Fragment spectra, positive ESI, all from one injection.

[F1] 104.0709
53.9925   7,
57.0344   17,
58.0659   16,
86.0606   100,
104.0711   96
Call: Tentatively 3-aminoisobutanoic acid, CC(CN)C(=O)O (C4H9NO2, [M+H]+). Retention 22.3 min. CE 35.
Structure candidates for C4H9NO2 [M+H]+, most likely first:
  0.62 3-aminoisobutanoic acid, CC(CN)C(=O)O
  0.38 something else
Assigned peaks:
  57.0344: C3H5O+ (CH5NO lost)
  58.0659: C3H8N+ (CH2O2 lost)
  86.0606: C4H8NO+ (H2O lost)
  104.0711: precursor

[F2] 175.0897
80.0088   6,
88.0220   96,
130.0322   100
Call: Tentatively N,N-dimethylmorpholine-4-carbothioamide, CN(C)C(=S)N1CCOCC1 (C7H14N2OS, [M+H]+). A better scan would help confirm this. Retention 22.3 min. CE 35.
Structure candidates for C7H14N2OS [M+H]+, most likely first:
  0.55 N,N-dimethylmorpholine-4-carbothioamide, CN(C)C(=S)N1CCOCC1
  0.45 something else
Assigned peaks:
  88.0220: C3H6NS+ (C4H9NO lost)
  130.0322: C5H8NOS+ (C2H7N lost)

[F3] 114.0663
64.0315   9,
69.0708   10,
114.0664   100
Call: The ion is C4H8N3O+. A better scan would help confirm this. The spectrum may be mixed. Retention 22.4 min. CE 35.

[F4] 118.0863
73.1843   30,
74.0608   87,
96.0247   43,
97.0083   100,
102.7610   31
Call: The ion is C5H12NO2+. A better scan would help confirm this. Some main peaks are unassigned, so the spectrum may be mixed. Retention 22.4 min. CE 35.

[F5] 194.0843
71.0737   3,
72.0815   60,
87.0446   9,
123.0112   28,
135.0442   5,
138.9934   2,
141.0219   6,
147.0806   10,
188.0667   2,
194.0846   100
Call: Best ion formula, uncertain: C7H16NO3S+. Retention 22.5 min. CE 35.
Assigned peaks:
  72.0815: C4H10N+ (C3H6O3S lost)
  87.0446: C4H7O2+ (C3H9NOS lost)
  123.0112: C3H7O3S+ (C4H9N lost)
  194.0846: precursor

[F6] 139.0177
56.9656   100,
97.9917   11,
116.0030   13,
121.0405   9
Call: Reads as calcium adduct ion (CaC4H7N2O+). A better scan would help confirm this. Retention 22.5 min. CE 35.

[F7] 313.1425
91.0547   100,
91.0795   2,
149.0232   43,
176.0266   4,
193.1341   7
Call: [M+H]+ of C19H20O4; probably Benzyl butyl phthalate, CCCCOC(=O)c1ccccc1C(=O)OCc1ccccc1 or a near isomer. Retention 22.5 min. CE 35.
Structure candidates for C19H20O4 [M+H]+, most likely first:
  0.86 Benzyl butyl phthalate, CCCCOC(=O)c1ccccc1C(=O)OCc1ccccc1
  0.14 something else
Assigned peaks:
  91.0547: C7H7+
  149.0232: C8H5O3+ (C11H16O lost)

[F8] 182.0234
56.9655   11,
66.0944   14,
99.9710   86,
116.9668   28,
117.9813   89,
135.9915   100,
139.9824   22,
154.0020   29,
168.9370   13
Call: Likely inorganic or metal-containing ion. Retention 22.5 min. CE 35.

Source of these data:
Species: Mus musculus
Instrument: Thermo Q Exactive Orbitrap
Preparation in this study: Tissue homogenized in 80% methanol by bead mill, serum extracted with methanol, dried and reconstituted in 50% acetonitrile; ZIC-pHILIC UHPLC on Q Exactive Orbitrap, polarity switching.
Run details: treatment: 13C-glucose infusion of dam for 3 hours; time: embryonic day 15; material: fetal brain; genotype: wild type dam; health: normal pregnancy (euglycemic)
Project: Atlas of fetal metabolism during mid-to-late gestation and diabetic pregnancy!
